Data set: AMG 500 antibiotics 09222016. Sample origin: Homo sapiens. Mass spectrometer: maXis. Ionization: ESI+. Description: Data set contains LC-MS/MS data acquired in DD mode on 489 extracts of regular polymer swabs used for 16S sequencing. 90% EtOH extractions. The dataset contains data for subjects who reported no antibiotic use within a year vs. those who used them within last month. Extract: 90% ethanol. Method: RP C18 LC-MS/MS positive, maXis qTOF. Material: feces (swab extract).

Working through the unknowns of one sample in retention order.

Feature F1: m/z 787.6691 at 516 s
strong (>30%): 283.264 [C18H35O2+] 311.295 [C20H39O2+]
medium (5-30%): 312.298 284.268
weak (<5%): 313.299 785.623 233.179 117.089 137.107 399.349
Result: [M+H]+ of C46H90O9; a weak lead is CCCCCCCCCCCCCCCCCC(=O)OCCOCCOCCOCCOCCOCCOC(=O)CCCCCCCCCCCCCCC or something close to it.
Possible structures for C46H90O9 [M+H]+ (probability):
- CCCCCCCCCCCCCCCCCC(=O)OCCOCCOCCOCCOCCOCCOC(=O)CCCCCCCCCCCCCCC (0.65)
- other (0.35)

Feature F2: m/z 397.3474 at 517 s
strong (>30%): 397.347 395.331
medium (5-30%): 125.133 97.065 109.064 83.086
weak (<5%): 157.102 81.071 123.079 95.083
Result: C28H45O+; most likely C28H44O as [M+H]+. No structure assigned.

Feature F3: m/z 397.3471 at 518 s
strong (>30%): 397.347 [C28H45O+ (precursor)] 395.331 109.065 [C7H9O+]
medium (5-30%): 97.064 [C6H9O+] 125.133 [C9H17+] 81.069 [C6H9+] 83.084 123.078
weak (<5%): 327.272 83.048
Result: C28H45O+; most likely C28H44O as [M+H]+. No structure assigned.
Possible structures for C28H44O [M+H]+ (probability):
- CC(C)C(C)C=CC(C)C1CCC2C3CCC4=CC(=O)CCC4(C)C3CCC12C (0.45)
- CCC(C=CCC1CCC2C3CCC4=CC(=O)CCC4(C)C3CCC12C)C(C)C (0.07)
- C=CC(C)CCCC(C)C1CCC2C3CCC4=CC(=O)CCC4(C)C3CCC12C (0.05)
- other (0.43)

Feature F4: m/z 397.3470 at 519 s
strong (>30%): 397.345 [C28H45O+ (precursor)] 395.331 109.064 [C7H9O+] 97.064 [C6H9O+]
medium (5-30%): 125.132 [C9H17+] 83.086 [C6H11+] 81.069 [C6H9+] 271.204 [C19H27O+] 79.055 [C6H7+]
weak (<5%): 109.097
Result: C28H45O+; most likely C28H44O as [M+H]+. No structure assigned.
Possible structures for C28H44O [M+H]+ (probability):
- CC(C)C(C)C=CC(C)C1CCC2C3CCC4=CC(=O)CCC4(C)C3CCC12C (0.45)
- CCC(C=CCC1CCC2C3CCC4=CC(=O)CCC4(C)C3CCC12C)C(C)C (0.07)
- C=CC(C)CCCC(C)C1CCC2C3CCC4=CC(=O)CCC4(C)C3CCC12C (0.05)
- other (0.43)

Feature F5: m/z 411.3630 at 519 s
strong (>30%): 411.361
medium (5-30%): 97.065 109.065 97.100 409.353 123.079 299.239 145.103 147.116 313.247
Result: Tentative composition C29H47O+.

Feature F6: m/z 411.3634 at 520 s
strong (>30%): 411.363 [C29H47O+ (precursor)] 109.065 [C7H9O+]
medium (5-30%): 97.064 [C6H9O+] 81.069 [C6H9+] 123.082 121.066 273.225
weak (<5%): 177.134 79.055 [C6H7+] 97.102 [C7H13+]
Result: Tentative composition C29H47O+. A better scan would help confirm this.
Possible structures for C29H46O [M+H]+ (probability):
- Stigmasta-4,22-dien-3-one, CCC(C=CC(C)C1CCC2C3CCC4=CC(=O)CCC4(C)C3CCC12C)C(C)C (0.11)
- CCC(=CCC(C)C)C(C)C1CCC2C3CCC4=CC(=O)CCC4(C)C3CCC12C (0.10)
- C=C(CCC(C)C1CCC2C3CCC4=CC(=O)CCC4(C)C3CCC12C)C(C)(C)C (0.05)
- CC=C(CCC(C)C1CCC2C3CCC4=CC(=O)CCC4(C)C3CCC12C)C(C)C (0.04)
- other (0.70)

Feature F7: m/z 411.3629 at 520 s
strong (>30%): 411.364 [C29H47O+ (precursor)]
medium (5-30%): 109.065 [C7H9O+] 97.063 123.080 [C8H11O+] 83.084 299.239
weak (<5%): 95.084 313.252 [C22H33O+ (loss of C7H14)] 271.205 [C19H27O+] 111.117 [C8H15+]
Result: Tentative composition C29H47O+. A better scan would help confirm this.
Possible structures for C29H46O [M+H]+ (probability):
- Stigmasta-4,22-dien-3-one, CCC(C=CC(C)C1CCC2C3CCC4=CC(=O)CCC4(C)C3CCC12C)C(C)C (0.08)
- CC(C)=C(C)CCC(C)C1CCC2C3C(C)CC4=CC(=O)CCC4(C)C3CCC12C (0.07)
- C=C(CCC(C)C1CCC2C3CCC4=CC(=O)CCC4(C)C3CCC12C)C(C)(C)C (0.06)
- CCC(=CCC(C)C)C(C)C1CCC2C3CCC4=CC(=O)CCC4(C)C3CCC12C (0.05)
- C=C(C)C(C)(C)CCC(C)C1CCC2C3CCC4=CC(=O)CCC4(C)C3CCC12C (0.04)
- other (0.70)

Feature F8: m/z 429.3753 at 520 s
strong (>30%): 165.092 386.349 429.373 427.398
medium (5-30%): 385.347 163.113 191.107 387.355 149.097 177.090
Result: Ion formula C29H49O2+; adduct and structure open. A better scan would help confirm this.

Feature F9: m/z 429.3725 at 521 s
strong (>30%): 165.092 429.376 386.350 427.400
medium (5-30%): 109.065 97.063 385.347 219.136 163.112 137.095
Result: Low-mass fragments fit 163.112 C11H15O+, 109.065 C7H9O+.

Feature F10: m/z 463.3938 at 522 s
strong (>30%): 98.985 [H4O4P+] 461.380
medium (5-30%): 463.395 [C26H56O4P+ (precursor)] 116.992 191.180 [C14H23+] 123.115
weak (<5%): 147.085 163.134 121.102 147.121
Result: Tentative composition C26H56O4P+. A better scan would help confirm this.

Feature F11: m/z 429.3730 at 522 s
strong (>30%): 429.371 [C29H49O2+ (precursor)] 165.091 [C10H13O2+] 427.398 386.350
medium (5-30%): 163.112 [C11H15O+] 149.095 [C10H13O+] 219.139 [C14H19O2+] 385.346 [C27H45O+ (loss of C2H4O)] 205.121 [C13H17O2+] 137.095 [C9H13O+]
Result: Ion formula C29H49O2+; adduct and structure open. A better scan would help confirm this.

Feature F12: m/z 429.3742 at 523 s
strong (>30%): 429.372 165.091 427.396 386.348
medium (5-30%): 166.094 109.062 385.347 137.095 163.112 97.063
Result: Ion formula C29H49O2+; adduct and structure open. A better scan would help confirm this.

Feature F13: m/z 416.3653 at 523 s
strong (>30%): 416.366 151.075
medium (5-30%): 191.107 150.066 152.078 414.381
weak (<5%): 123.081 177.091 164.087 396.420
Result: Low-mass fragments fit 123.081 C8H11O+. Formula candidates: C24H51NO2P+ (45% of fragment height).

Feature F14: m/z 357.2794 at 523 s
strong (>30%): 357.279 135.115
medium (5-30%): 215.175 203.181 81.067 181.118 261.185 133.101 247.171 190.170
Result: Ion formula C24H37O2+; adduct and structure open. Possibly formed in the source.

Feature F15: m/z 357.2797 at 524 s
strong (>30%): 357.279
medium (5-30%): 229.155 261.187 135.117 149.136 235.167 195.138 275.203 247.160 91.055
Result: Ion formula C24H37O2+; adduct and structure open. Possibly formed in the source.

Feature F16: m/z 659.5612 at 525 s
strong (>30%): 359.293 [C24H39O2+] 283.264 [C18H35O2+] 163.149 [C12H19+] 149.132 [C11H17+]
medium (5-30%): 135.117 [C10H15+] 265.254 [C18H33O+] 195.138 [C12H19O2+] 360.300 [C24H40O2+•] 107.084 95.085 [C7H11+]
Result: C42H75O5+; most likely C42H74O5 as [M+H]+. No structure assigned.

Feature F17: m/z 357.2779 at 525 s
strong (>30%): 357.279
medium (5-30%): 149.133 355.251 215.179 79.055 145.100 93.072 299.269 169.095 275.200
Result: Ion formula C24H37O2+; adduct and structure open. A better scan would help confirm this.

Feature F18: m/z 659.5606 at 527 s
strong (>30%): 359.295 [C24H39O2+] 283.264 [C18H35O2+] 299.257 [C18H35O3+]
medium (5-30%): 360.300 149.132 [C11H17+] 265.254 [C18H33O+] 135.117 [C10H15+] 341.285 [C24H37O+] 163.149 284.267
Result: C42H75O5+; most likely C42H74O5 as [M+H]+. No structure assigned.

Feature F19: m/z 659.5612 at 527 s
strong (>30%): 359.294 [C24H39O2+] 283.263 [C18H35O2+] 299.260 135.116 [C10H15+] 149.133 [C11H17+]
medium (5-30%): 265.252 [C18H33O+] 360.296 163.149 [C12H19+] 284.269 95.084
Result: C42H75O5+; most likely C42H74O5 as [M+H]+. No structure assigned.

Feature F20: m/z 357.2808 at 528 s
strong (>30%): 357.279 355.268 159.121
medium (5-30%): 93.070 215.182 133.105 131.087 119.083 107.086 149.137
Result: Tentative composition C24H37O2+. A better scan would help confirm this. Some main peaks are unassigned, so the spectrum may be mixed.

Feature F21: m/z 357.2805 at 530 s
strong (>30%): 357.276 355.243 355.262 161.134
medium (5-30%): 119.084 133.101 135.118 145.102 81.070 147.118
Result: Tentative composition C24H37O2+.

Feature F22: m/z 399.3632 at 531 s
strong (>30%): 399.365 [C28H47O+ (precursor)]
medium (5-30%): 397.348 109.064 [C7H9O+] 97.064 [C6H9O+] 95.085 [C7H11+] 81.068 369.349 [C27H45+ (loss of CH2O)] 123.117 [C9H15+] 147.116 [C11H15+] 121.099
Result: Ion formula C28H47O+; adduct and structure open. Likely class: Steroids and steroid derivatives.

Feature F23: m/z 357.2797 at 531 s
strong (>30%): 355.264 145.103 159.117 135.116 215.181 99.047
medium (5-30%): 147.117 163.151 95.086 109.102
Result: Low-mass fragments fit 159.117 C12H15+, 147.117 C11H15+, 95.086 C7H11+.

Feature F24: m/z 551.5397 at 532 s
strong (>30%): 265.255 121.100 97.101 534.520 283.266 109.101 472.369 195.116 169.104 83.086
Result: Low-mass fragments fit 109.101 C8H13+, 97.101 C7H13+, 83.086 C6H11+.

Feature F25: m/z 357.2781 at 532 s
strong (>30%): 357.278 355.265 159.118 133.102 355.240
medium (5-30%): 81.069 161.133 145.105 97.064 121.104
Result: Tentative composition C24H37O2+.

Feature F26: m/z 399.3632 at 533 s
strong (>30%): 399.363 [C28H47O+ (precursor)]
medium (5-30%): 109.064 [C7H9O+] 97.064 [C6H9O+]
weak (<5%): 381.352 [C28H45+ (loss of H2O)] 123.080 [C8H11O+] 397.345 81.069 [C6H9+] 83.048 [C5H7O+] 110.069 95.085 [C7H11+]
Result: [M+H]+ of C28H46O; best candidate, uncertain: campest-4-en-3-one, CC(C)C(C)CCC(C)C1CCC2C3CCC4=CC(=O)CCC4(C)C3CCC12C.
Possible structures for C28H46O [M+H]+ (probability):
- campest-4-en-3-one, CC(C)C(C)CCC(C)C1CCC2C3CCC4=CC(=O)CCC4(C)C3CCC12C (0.69)
- CCC(C)CCCC(C)C1CCC2C3CCC4=CC(=O)CCC4(C)C3CCC12C (0.03)
- other (0.28)

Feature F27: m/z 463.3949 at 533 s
strong (>30%): 98.984 [H4O4P+]
medium (5-30%): 463.399 461.385 116.995
weak (<5%): 95.085 [C7H11+] 85.101 311.295 152.064 190.168 460.433
Result: Tentative composition C26H56O4P+.

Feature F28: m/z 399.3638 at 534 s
strong (>30%): 399.363 [C28H47O+ (precursor)]
medium (5-30%): 109.065 [C7H9O+] 97.065 [C6H9O+]
weak (<5%): 123.080 [C8H11O+] 381.352 [C28H45+ (loss of H2O)] 83.049 [C5H7O+] 110.069 81.070 [C6H9+] 95.085 [C7H11+] 397.348
Result: [M+H]+ of C28H46O; best candidate, uncertain: campest-4-en-3-one, CC(C)C(C)CCC(C)C1CCC2C3CCC4=CC(=O)CCC4(C)C3CCC12C.
Possible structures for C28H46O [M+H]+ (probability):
- campest-4-en-3-one, CC(C)C(C)CCC(C)C1CCC2C3CCC4=CC(=O)CCC4(C)C3CCC12C (0.69)
- CCC(C)CCCC(C)C1CCC2C3CCC4=CC(=O)CCC4(C)C3CCC12C (0.03)
- other (0.28)

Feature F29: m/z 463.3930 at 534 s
strong (>30%): 98.984 [H4O4P+]
medium (5-30%): 461.390 463.399 116.996
weak (<5%): 107.084 137.135 194.108 83.086 155.072 99.090
Result: Tentative composition C26H56O4P+. A better scan would help confirm this.

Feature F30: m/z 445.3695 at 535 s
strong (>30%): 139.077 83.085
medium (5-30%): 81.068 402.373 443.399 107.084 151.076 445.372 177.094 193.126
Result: Tentative composition C29H49O3+. A better scan would help confirm this. Some main peaks are unassigned, so the spectrum may be mixed.

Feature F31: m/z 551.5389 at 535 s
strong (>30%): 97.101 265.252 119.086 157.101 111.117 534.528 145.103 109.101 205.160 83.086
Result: Formula candidates: C36H71O3+ (54% of fragment height). Top candidate: [M+H]+ of C36H70O3. Assuming C36H71O3+: assigned ions: 265.252 C18H33O+, 119.086 C9H11+, 111.117 C8H15+, 109.101 C8H13+, 97.101 C7H13+, 83.086 C6H11+.

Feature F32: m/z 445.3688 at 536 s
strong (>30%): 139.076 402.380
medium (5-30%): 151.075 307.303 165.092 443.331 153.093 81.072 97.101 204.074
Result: Tentative composition C29H49O3+. Some main peaks are unassigned, so the spectrum may be mixed.

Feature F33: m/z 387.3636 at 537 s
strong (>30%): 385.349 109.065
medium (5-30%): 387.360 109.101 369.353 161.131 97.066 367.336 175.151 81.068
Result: Ion formula C27H47O+; adduct and structure open.

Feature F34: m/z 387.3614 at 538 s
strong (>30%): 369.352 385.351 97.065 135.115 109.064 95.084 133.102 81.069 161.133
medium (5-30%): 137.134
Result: Ion formula C27H47O+; adduct and structure open.
